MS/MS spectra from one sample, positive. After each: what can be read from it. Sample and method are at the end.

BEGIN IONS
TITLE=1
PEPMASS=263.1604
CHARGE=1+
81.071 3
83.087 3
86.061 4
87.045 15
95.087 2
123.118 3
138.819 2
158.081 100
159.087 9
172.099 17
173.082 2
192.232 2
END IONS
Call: Tentative composition C11H23N2O5+. Estimated probability 0.80. Retention time: 3.6 min.
Peak formulas, by exact mass: 172.099: C11H12N2+•; 158.081: C7H12NO3+; 87.045: C4H7O2+
Chance of each structure: NCCOCCOCCNC(=O)CCCC(=O)O as [M+H]+ (6%); 2-(butanoylamino)-5-ethoxy-5-oxopentanoic acid, CCCC(=O)NC(CCC(=O)OCC)C(=O)O as [M+NH4]+ (6%); other (88%)

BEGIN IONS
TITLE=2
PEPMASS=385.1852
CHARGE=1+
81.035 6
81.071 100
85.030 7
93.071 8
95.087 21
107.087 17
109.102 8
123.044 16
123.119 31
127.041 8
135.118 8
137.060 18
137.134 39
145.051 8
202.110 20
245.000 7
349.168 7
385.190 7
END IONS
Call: Fragments with one fitting formula: 137.060 C8H9O2+. Retention time: 3.6 min.

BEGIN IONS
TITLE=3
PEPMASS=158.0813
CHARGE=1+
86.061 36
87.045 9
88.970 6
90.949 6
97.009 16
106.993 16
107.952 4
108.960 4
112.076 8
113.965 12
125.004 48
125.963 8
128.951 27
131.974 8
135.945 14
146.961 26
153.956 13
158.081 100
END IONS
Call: The ion is C7H12NO3+. Another ion of the same compound would help confirm this. Some main peaks are unassigned, so the spectrum may be mixed. Retention time: 3.7 min.

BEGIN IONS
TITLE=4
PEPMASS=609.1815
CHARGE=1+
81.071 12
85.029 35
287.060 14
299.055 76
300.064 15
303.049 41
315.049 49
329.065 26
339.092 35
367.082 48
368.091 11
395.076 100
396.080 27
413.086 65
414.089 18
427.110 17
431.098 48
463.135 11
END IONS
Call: The ion is C28H33O15+. Estimated probability 0.99. Retention time: 3.7 min.
Peak formulas, by exact mass: 431.098: C21H19O10+; 427.110: C15H23O14+; 413.086: C21H17O9+; 368.091: C20H16O7+•; 367.082: C20H15O7+; 339.092: C12H19O11+; 329.065: C17H13O7+; 303.049: C15H11O7+; 300.064: C16H12O6+•; 299.055: C16H11O6+; 85.029: C4H5O2+

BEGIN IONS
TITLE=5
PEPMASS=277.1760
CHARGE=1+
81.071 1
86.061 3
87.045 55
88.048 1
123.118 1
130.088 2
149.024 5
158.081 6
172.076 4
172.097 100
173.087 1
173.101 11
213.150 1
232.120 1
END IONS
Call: Tentative composition C12H25N2O5+. Estimated probability 0.90. Retention time: 3.7 min.
Peak formulas, by exact mass: 172.097: C8H14NO3+; 158.081: C7H12NO3+; 149.024: C8H5O3+; 87.045: C4H7O2+

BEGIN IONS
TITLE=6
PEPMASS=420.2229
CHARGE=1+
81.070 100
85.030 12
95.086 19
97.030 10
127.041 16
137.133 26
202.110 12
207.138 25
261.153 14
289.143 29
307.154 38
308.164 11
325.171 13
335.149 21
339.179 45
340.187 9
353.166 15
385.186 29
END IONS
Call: Likely formula C19H30O9 ([M+NH4]+, ion C19H34NO9+). Another ion of the same compound would help confirm this. Estimated probability 0.84. Retention time: 3.7 min.
Peak formulas, by exact mass: 385.186: C19H29O8+; 339.179: C18H27O6+; 335.149: C18H23O6+; 308.164: C17H24O5+•; 307.154: C17H23O5+; 207.138: C13H19O2+; 137.133: C10H17+; 95.086: C7H11+; 81.070: C6H9+

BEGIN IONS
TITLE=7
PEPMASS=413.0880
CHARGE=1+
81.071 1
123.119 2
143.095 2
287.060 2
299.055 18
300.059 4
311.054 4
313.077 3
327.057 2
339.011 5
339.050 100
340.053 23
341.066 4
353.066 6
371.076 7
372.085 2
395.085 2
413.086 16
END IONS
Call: Likely formula C21H16O9 ([M+H]+, ion C21H17O9+). Estimated probability 0.82. Retention time: 3.8 min.
Peak formulas, by exact mass: 413.086: C21H17O9+ precursor; 371.076: C19H15O8+; 353.066: C19H13O7+; 341.066: C18H13O7+; 339.050: C18H11O7+; 311.054: C17H11O6+; 299.055: C16H11O6+

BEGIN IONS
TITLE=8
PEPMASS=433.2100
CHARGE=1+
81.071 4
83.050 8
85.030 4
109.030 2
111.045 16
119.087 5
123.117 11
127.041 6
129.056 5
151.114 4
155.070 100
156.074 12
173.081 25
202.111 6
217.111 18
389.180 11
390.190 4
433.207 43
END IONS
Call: Fragments with one fitting formula: 123.117 C9H15+, 111.045 C6H7O2+, 83.050 C5H7O+. Retention time: 3.8 min.

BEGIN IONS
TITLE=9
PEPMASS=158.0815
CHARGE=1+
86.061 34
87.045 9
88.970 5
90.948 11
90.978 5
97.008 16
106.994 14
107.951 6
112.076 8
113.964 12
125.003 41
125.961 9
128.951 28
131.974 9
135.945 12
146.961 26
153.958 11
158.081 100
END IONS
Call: The ion is C7H12NO3+. Another ion of the same compound would help confirm this. Some main peaks are unassigned, so the spectrum may be mixed. Retention time: 3.8 min.

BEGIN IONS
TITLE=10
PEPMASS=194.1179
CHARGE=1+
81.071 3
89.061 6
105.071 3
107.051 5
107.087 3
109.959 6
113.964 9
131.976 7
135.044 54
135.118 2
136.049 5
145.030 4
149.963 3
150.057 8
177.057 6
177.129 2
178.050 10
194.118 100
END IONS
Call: The ion is C11H16NO2+. A better scan would help confirm this. Estimated probability 0.96. Retention time: 3.8 min.
Peak formulas, by exact mass: 194.118: C11H16NO2+ precursor; 135.118: C10H15+; 135.044: C8H7O2+

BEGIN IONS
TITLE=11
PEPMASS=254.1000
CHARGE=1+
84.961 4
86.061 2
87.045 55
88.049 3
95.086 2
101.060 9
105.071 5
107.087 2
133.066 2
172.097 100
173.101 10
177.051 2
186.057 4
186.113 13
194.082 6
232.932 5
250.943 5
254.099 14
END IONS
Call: [M+Na]+ of C10H17NO5; best candidate, uncertain: 2-[acetyl(2-acetyloxyethyl)amino]ethyl acetate, CC(=O)OCCN(CCOC(C)=O)C(C)=O. Estimated probability 0.64. Retention time: 3.8 min.
Peak formulas, by exact mass: 254.099: C10H17NNaO5+ precursor; 194.082: C10H12NO3+; 186.113: C9H16NO3+; 172.097: C8H14NO3+; 101.060: C5H9O2+; 87.045: C4H7O2+
Chance of each structure for C10H17NO5 [M+Na]+: 2-[acetyl(2-acetyloxyethyl)amino]ethyl acetate, CC(=O)OCCN(CCOC(C)=O)C(C)=O (64%); other (36%)

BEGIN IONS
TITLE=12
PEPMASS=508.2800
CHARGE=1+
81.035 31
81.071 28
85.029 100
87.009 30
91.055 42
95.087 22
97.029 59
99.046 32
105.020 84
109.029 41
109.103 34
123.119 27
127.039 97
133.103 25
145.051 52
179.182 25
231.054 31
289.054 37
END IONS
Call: Fragments with one fitting formula: 127.039 C6H7O3+, 109.029 C6H5O2+, 97.029 C5H5O2+, 91.055 C7H7+, 85.029 C4H5O2+. Possible markers: 91.055 (benzyl or tropylium). Retention time: 3.8 min.

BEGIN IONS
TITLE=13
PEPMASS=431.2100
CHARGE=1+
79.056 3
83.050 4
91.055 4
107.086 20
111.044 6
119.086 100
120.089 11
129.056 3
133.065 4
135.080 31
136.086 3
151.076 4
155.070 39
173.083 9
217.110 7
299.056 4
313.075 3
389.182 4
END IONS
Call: Fragments with one fitting formula: 119.086 C9H11+, 111.044 C6H7O2+, 107.086 C8H11+. Retention time: 3.8 min.

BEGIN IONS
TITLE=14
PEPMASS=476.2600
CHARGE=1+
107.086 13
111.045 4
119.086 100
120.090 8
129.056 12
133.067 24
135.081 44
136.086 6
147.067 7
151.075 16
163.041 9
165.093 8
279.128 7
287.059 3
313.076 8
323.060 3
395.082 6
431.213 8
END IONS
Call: Fragments with one fitting formula: 119.086 C9H11+, 107.086 C8H11+. Retention time: 3.8 min.

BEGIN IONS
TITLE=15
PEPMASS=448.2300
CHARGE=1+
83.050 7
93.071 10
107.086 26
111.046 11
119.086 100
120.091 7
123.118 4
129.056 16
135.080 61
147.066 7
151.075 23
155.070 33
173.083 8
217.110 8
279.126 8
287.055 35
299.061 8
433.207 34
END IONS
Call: Fragments with one fitting formula: 119.086 C9H11+, 107.086 C8H11+. Retention time: 3.8 min.

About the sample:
Organism: Zea mays
Acquired on: Q-Exactive
This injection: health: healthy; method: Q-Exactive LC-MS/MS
Data set: 3D-Maize I
Keywords: Maize, Metabolomics, LC-MS/MS
